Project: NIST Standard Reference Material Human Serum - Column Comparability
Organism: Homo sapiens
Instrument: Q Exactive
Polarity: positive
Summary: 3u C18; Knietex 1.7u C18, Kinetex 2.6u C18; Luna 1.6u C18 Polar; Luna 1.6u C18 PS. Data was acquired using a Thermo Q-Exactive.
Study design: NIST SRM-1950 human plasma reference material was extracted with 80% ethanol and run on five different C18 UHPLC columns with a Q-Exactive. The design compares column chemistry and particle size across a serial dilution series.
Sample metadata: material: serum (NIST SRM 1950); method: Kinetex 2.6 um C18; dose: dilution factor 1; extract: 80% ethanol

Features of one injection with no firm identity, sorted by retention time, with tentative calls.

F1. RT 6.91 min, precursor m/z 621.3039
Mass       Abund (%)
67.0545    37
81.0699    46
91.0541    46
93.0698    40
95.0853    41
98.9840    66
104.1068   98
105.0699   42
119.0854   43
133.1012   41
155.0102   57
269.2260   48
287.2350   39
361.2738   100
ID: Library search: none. No confident formula. Small ions: 133.1012 C10H13+, 119.0854 C9H11+, 105.0699 C8H9+, 104.1068 C5H14NO+, 95.0853 C7H11+, 93.0698 C7H9+, 91.0541 C7H7+, 81.0699 C6H9+, 67.0545 C5H7+. Possible markers: 104.1068 (choline), 91.0541 (benzyl or tropylium).

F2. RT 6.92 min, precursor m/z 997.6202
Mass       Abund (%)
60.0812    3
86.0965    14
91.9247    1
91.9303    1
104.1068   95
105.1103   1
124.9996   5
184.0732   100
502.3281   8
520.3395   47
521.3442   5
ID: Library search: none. No confident formula. Small ions: 104.1068 C5H14NO+, 86.0965 C5H12N+. Possible markers: 104.1068 (choline).

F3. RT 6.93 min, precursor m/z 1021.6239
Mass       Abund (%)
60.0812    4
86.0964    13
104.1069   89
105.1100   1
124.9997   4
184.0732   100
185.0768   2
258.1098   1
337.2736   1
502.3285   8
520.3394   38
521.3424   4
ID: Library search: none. No confident formula. Small ions: 104.1069 C5H14NO+, 86.0964 C5H12N+. Possible markers: 104.1069 (choline).

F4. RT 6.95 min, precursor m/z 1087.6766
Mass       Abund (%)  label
60.0811    5          C3H10N+
72.0810    4
84.0444    3
86.0964    23         C5H12N+
104.1068   100        C5H14NO+
105.1101   4
120.0807   8          C8H10N+
124.9997   5          C2H6O4P+
129.1021   3
136.0756   4          C8H10NO+
146.9815   3
184.0732   75         C5H15NO4P+
526.3284   3
544.3389   17
ID: Ion formula probably C56H101N2O14P2+.

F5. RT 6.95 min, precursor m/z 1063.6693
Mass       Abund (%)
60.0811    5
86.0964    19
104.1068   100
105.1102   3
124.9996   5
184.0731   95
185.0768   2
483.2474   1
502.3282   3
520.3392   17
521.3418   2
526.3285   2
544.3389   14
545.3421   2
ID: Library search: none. No confident formula. Small ions: 104.1068 C5H14NO+, 86.0964 C5H12N+. Possible markers: 104.1068 (choline).

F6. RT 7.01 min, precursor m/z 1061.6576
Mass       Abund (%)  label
57.0703    2
86.0964    22         C5H12N+
104.1069   100        C5H14NO+
120.0808   3
146.9815   26         C2H5NaO4P+
313.2727   8          C19H37O3+
459.2485   7
483.2478   19
507.2456   8
518.3217   14
542.3229   12
548.7324   2
566.3216   6
871.4821   1
ID: Ion formula probably C52H100N2NaO14P2+.

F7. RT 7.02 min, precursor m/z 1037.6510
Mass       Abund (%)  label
57.0701    3
82.8909    2
86.0965    35         C5H12N+
95.0855    3
104.1069   100        C5H14NO+
146.9817   45         C2H5NaO4P+
291.8120   2
313.2732   15
459.2480   15
483.2475   23
518.3215   25
542.3243   23
609.9888   3
993.1138   3
ID: A weak lead: LPC 17:1, C25H50NO7P, [2M+Na]+. Another ion of the same compound would help confirm this.

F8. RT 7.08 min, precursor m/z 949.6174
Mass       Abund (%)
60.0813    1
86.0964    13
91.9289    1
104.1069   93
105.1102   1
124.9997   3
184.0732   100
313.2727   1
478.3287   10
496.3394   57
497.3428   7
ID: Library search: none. No confident formula. Small ions: 104.1069 C5H14NO+, 86.0964 C5H12N+. Possible markers: 104.1069 (choline).

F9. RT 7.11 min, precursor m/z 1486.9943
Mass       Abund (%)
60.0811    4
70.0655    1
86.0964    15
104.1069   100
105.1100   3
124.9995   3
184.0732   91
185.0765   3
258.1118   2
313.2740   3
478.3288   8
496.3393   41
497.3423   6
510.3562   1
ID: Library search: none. No confident formula. Small ions: 104.1069 C5H14NO+, 86.0964 C5H12N+. Possible markers: 104.1069 (choline).

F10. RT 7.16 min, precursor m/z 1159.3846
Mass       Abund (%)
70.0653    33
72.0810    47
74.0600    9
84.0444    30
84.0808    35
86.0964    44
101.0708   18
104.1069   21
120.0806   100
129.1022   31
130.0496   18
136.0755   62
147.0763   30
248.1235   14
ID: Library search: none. No confident formula. Small ions: 147.0763 C5H11N2O3+, 136.0755 C8H10NO+, 130.0496 C5H8NO3+, 129.1022 C6H13N2O+, 120.0806 C8H10N+, 104.1069 C5H14NO+, 101.0708 C4H9N2O+, 86.0964 C5H12N+, 84.0808 C5H10N+, 84.0444 C4H6NO+, 74.0600 C3H8NO+, 72.0810 C4H10N+, 70.0653 C4H8N+. Possible markers: 136.0755 (tyrosine immonium), 120.0806 (phenylalanine immonium), 104.1069 (choline).

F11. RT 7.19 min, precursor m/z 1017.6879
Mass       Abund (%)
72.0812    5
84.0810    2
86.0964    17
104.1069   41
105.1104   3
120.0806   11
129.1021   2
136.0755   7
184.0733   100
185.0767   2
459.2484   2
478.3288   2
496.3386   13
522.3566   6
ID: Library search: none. No confident formula. Small ions: 136.0755 C8H10NO+, 120.0806 C8H10N+, 104.1069 C5H14NO+, 86.0964 C5H12N+, 72.0812 C4H10N+. Possible markers: 104.1069 (choline).

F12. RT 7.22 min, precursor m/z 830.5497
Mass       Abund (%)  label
70.0653    2
86.0964    14         C5H12N+
104.1069   100        C5H14NO+
105.1103   2
146.9816   12         C2H5NaO4P+
184.0741   6
313.2725   6          C19H37O3+
439.0997   1
459.2483   42         C21H41NaO7P+
460.2500   5
518.3214   43         C24H50NNaO7P+
519.3247   5
634.6763   1
742.0367   1
ID: [M+Na]+ of C42H82NO11P; a weak lead is CCCCCCCCCCCCCCCC(=O)OCC(COP(=O)([O-])OCC[N+](C)(C)C)OC(=O)CCCCCCCC1OOC(CCCCCCCC)O1 or something close to it.
Candidates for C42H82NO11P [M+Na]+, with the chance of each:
  CCCCCCCCCCCCCCCC(=O)OCC(COP(=O)([O-])OCC[N+](C)(C)C)OC(=O)CCCCCCCC1OOC(CCCCCCCC)O1 (0.38)
  not listed (0.62)

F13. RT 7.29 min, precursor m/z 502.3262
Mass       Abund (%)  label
86.0964    19         C5H12N+
91.9266    2
104.1069   100        C5H14NO+
146.9812   5          C2H5NaO4P+
339.2896   1
441.2395   3
443.2529   57         C21H41NaO6P+ (loss of C3H9N)
444.2565   8
459.2479   7
502.3275   16         C24H50NNaO6P+ (precursor)
ID: C24H50NNaO6P+; most likely C24H50NO6P as [M+Na]+. No structure assigned. Class: Glycerophospholipids.

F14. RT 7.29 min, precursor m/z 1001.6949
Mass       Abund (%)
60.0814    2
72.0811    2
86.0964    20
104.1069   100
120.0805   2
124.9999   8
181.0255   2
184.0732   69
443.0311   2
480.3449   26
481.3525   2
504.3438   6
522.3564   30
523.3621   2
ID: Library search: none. No confident formula. Small ions: 104.1069 C5H14NO+, 86.0964 C5H12N+. Possible markers: 104.1069 (choline).

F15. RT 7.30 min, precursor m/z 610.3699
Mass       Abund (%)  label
60.0812    3
86.0965    14         C5H12N+
104.1069   11         C5H14NO+
124.9994   6          C2H6O4P+
184.0732   100        C5H15NO4P+
185.0761   1
610.3686   3          C29H57NO10P+ (precursor)
ID: A weak lead: PC 21:1;O2, C29H56NO10P, [M+H]+.

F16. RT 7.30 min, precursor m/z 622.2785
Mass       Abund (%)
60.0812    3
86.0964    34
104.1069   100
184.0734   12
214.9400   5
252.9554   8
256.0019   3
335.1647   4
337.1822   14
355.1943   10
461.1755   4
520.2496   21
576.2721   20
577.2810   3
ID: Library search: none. No confident formula. Precursor loses CH2O2 to 576.2721. Small ions: 104.1069 C5H14NO+, 86.0964 C5H12N+. Possible markers: 104.1069 (choline).

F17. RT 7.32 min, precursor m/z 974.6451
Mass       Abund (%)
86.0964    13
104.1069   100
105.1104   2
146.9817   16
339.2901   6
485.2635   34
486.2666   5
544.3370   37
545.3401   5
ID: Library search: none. No confident formula. Small ions: 104.1069 C5H14NO+, 86.0964 C5H12N+. Possible markers: 104.1069 (choline).

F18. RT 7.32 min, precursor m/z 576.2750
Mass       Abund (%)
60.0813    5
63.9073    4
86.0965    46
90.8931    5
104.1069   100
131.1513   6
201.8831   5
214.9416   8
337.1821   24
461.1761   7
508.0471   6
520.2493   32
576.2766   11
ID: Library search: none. Formula candidates: C37H38NO5+, score 0.20. Small ions: 104.1069 C5H14NO+, 86.0965 C5H12N+, 60.0813 C3H10N+. Possible markers: 104.1069 (choline), 86.0965 (leucine or isoleucine immonium).

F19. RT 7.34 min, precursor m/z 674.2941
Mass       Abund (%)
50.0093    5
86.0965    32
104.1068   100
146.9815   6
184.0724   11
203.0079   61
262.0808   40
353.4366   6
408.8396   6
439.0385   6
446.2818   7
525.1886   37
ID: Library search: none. No confident formula. Small ions: 104.1068 C5H14NO+, 86.0965 C5H12N+. Possible markers: 104.1068 (choline).

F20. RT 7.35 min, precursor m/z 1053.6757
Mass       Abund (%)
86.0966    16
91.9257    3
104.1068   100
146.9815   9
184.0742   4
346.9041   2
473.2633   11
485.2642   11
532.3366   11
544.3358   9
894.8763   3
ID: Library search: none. No confident formula. Small ions: 104.1068 C5H14NO+, 86.0966 C5H12N+. Possible markers: 104.1068 (choline).

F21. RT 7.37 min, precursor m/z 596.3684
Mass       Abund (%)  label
60.0813    5          C3H10N+
86.0965    19         C5H12N+
91.9294    1
104.1069   100        C5H14NO+
105.1040   1
105.1102   9
124.9997   4          C2H6O4P+
146.9817   2
177.0124   1
184.0731   47         C5H15NO4P+
494.2308   2
536.2828   7
537.2850   1
550.2612   2
ID: A weak lead: LPC 24:6, C32H54NO7P, [M+H]+.

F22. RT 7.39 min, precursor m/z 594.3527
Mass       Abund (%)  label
60.0812    3
86.0964    20         C5H12N+
104.1069   100        C5H14NO+
105.1102   2
124.9997   2
146.9816   11         C2H5NaO4P+
184.0732   44
198.9672   3
389.3055   2
535.2789   23         C27H45NaO7P+ (loss of C3H9N)
536.2827   3
594.3609   5
ID: A weak lead: LPC 22:4, C30H54NO7P, [M+Na]+.

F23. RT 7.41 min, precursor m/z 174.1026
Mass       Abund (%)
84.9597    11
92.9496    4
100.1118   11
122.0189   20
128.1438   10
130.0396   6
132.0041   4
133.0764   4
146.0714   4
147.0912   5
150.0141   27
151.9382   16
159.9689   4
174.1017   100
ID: Ion formula probably C10H12N3+. This spectrum alone may not be enough to confirm it.

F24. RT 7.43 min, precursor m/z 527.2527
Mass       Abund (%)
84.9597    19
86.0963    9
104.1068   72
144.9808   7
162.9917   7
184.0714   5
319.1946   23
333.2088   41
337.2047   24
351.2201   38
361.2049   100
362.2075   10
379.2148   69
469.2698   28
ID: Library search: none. No confident formula. Precursor loses C6H8O6 to 351.2201. Small ions: 104.1068 C5H14NO+, 86.0963 C5H12N+. Possible markers: 104.1068 (choline).

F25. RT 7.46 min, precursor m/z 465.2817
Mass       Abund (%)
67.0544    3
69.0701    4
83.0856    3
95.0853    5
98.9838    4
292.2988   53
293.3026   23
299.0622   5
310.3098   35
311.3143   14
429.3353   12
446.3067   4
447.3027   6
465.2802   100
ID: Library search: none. No confident formula. Small ions: 95.0853 C7H11+, 83.0856 C6H11+, 69.0701 C5H9+, 67.0544 C5H7+.

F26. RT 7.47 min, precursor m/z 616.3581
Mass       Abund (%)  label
71.0494    6          C4H7O+
85.1010    3
86.0964    42         C5H12N+
91.9280    4
99.0441    5          C5H7O2+
146.9818   41         C2H5NaO4P+
411.3103   5          C24H43O5+
433.2919   100        C24H42NaO5+
434.2935   13
441.2362   3
557.2843   42         C26H47NaO9P+ (loss of C3H9N)
558.2885   5
581.8227   3
616.3552   17         C29H56NNaO9P+ (precursor)
ID: A weak lead: PC 21:1;O, C29H56NO9P, [M+Na]+.

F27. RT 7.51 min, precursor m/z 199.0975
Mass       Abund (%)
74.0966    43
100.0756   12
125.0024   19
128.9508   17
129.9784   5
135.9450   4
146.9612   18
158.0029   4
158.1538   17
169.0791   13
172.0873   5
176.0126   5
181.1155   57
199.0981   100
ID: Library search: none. No confident formula.

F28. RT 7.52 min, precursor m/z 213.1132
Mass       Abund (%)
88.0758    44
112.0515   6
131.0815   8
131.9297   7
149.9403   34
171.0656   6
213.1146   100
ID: Reads as inorganic or metal-containing ion. This scan alone may not settle the call.

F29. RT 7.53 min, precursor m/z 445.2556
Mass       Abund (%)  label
69.0897    5
84.8981    5
90.0210    5
92.9440    5
109.1010   8          C8H13+
121.1009   6          C9H13+
124.8631   6
185.1148   8          C8H18NaO3+
253.1955   31         C19H25+
271.2054   43         C19H27O+
301.1403   6          C16H22NaO4+
332.2706   6          C22H36O2+•
445.2537   100        C24H38NaO6+ (precursor)
ID: Ion formula probably C24H38NaO6+.
